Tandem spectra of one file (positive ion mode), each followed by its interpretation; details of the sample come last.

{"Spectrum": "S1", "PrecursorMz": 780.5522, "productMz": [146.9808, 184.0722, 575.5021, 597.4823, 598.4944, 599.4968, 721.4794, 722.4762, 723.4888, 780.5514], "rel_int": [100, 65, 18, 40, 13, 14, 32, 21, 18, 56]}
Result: Precursor loses C3H9N to 721.4794. Likely formula C42H80NO8P ([M+Na]+, ion C42H80NNaO8P+). Class: Glycerophospholipids. Confidence 0.73. Retention time: 13.2 min.

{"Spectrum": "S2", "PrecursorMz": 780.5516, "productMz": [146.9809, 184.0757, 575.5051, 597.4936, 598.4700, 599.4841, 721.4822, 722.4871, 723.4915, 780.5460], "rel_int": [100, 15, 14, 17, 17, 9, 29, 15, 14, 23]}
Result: Main product ions: 723.4915 C39H73NaO8P+, 597.4936 C34H71NaO4P+, 146.9809 C2H5NaO4P+. Likely formula C42H80NO8P ([M+Na]+, ion C42H80NNaO8P+). Class: Glycerophospholipids. Confidence 0.71. Retention time: 12.8 min.

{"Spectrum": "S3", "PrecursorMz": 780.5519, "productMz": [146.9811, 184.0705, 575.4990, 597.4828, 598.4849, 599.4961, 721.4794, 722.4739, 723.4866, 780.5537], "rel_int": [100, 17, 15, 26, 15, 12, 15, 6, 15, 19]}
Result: Precursor loses C3H9N to 721.4794. Ion formula probably C44H79NO8P+. Retention time: 12.3 min.

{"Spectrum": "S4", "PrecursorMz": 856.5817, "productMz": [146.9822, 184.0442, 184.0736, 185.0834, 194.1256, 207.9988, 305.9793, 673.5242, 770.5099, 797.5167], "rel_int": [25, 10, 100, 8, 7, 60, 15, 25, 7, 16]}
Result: Ion formula probably C50H83NO8P+. Confidence 0.85. Retention time: 13.2 min.

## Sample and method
Organism or sample type: Mus musculus
Mass spectrometer: maXis
Preparation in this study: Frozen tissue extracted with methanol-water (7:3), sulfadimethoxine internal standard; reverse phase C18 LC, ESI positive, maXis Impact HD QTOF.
Material: blood
Method: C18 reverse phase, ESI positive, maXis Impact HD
Health: healthy
Extract: methanol-water (7:3)
Background: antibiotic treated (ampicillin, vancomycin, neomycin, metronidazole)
Treatment: gavage of Taurocholic acid
Dataset: Antibiotic Mice All Tissue
Tags: Antibiotics, Bile Acids, Mice tissue
